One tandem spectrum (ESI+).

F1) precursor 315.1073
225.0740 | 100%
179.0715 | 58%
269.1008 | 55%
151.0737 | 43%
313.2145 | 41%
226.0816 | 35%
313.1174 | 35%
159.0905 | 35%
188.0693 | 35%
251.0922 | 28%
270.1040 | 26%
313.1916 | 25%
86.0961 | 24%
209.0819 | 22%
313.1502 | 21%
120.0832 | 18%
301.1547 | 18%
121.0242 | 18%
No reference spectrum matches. No confident formula. Precursor loses CH2O2 to 269.1008, CH2O2 + H2O to 251.0922. Small ions: 159.0905 C10H11N2+, 86.0961 C5H12N+. Possible markers: 159.0905 (tryptophan immonium), 86.0961 (leucine or isoleucine immonium). It comes off at 2.3 min.

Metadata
Sample origin: Mus musculus
Acquired on: maXis
Treatment: saline, Streptococcus
Material: feces
Dataset: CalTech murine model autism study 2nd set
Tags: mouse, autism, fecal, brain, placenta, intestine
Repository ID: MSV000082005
